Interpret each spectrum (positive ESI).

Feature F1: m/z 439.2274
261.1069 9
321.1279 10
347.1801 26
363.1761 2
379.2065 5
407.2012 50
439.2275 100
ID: Precursor loses CH4O to 407.2012, C2H4O2 to 379.2065. Elutes at 7.2 min.

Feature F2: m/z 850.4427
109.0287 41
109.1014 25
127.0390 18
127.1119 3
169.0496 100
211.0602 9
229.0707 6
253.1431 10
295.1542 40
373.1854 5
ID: Likely formula C40H64O18 ([M+NH4]+, ion C40H68NO18+). Elutes at 7.3 min.
Peaks: 373.1854: C18H29O8+; 295.1542: C16H23O5+; 253.1431: C14H21O4+; 229.0707: C10H13O6+; 211.0602: C10H11O5+; 169.0496: C8H9O4+; 127.0390: C6H7O3+; 109.1014: C8H13+; 109.0287: C6H5O2+

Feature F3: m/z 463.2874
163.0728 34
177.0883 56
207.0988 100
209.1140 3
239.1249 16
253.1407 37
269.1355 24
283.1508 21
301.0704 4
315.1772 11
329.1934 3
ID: Tentative composition C19H39N6O7+. Elutes at 7.3 min.
Peaks: 315.1772: C12H23N6O4+; 283.1508: C10H23N2O7+; 269.1355: C9H21N2O7+; 207.0988: C8H11N6O+; 177.0883: C7H9N6+; 163.0728: C6H7N6+

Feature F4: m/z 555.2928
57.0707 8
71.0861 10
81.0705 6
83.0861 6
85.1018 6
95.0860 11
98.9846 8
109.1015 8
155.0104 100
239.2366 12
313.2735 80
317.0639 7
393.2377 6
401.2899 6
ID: Likely the lipid LPI 16:0 (C25H49O12P, [M+H-H2O]+). Elutes at 7.3 min.
Peaks: 401.2899: C22H41O6+; 317.0639: C9H18O10P+; 313.2735: C19H37O3+; 239.2366: C16H31O+; 155.0104: C3H8O5P+; 109.1015: C8H13+; 98.9846: H4O4P+; 95.0860: C7H11+; 85.1018: C6H13+; 83.0861: C6H11+; 81.0705: C6H9+; 71.0861: C5H11+; 57.0707: C4H9+

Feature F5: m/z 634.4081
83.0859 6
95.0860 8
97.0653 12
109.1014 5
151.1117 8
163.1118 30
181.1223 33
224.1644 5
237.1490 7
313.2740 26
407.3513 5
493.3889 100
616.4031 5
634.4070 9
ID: Tentative composition C32H61NO9P+. Elutes at 7.5 min.
Peaks: 634.4070: C32H61NO9P+ precursor; 493.3889: C30H53O5+; 407.3513: C26H47O3+; 313.2740: C19H37O3+; 237.1490: C14H21O3+; 224.1644: C13H22NO2+; 181.1223: C11H17O2+; 163.1118: C11H15O+; 151.1117: C10H15O+; 109.1014: C8H13+; 97.0653: C6H9O+; 95.0860: C7H11+; 83.0859: C6H11+

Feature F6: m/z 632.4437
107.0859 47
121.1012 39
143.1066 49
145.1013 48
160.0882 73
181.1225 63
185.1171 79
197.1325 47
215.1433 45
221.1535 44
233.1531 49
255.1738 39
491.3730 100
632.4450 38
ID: Small ions: 145.1013 C11H13+, 143.1066 C8H15O2+, 121.1012 C9H13+, 107.0859 C8H11+. Elutes at 7.5 min.

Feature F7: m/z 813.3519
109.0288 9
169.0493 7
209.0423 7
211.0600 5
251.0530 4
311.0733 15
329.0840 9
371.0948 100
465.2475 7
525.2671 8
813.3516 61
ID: Likely formula C37H58O18 ([M+Na]+, ion C37H58NaO18+). Elutes at 7.5 min.
Peaks: 813.3516: C37H58NaO18+ precursor; 525.2671: C25H42NaO10+; 371.0948: C14H20NaO10+; 329.0840: C12H18NaO9+; 311.0733: C12H16NaO8+; 211.0600: C10H11O5+; 209.0423: C8H10NaO5+; 169.0493: C8H9O4+; 109.0288: C6H5O2+

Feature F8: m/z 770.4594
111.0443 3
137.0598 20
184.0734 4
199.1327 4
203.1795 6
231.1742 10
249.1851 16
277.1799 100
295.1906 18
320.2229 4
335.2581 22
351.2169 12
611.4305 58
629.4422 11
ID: Precursor loses C2H8NO4P to 629.4422. Small ions: 137.0598 C8H9O2+. Elutes at 7.5 min.

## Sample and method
Species: Kerria japonica
Mass spectrometer: Orbitrap Fusion
Preparation in this study: Methanolic extracts of plant tissue analysed on an Orbitrap Fusion mass spectrometer.
Run details: material: leaf; method: Orbitrap Fusion; extract: methanol
Dataset: Moroidin producing plant extracts
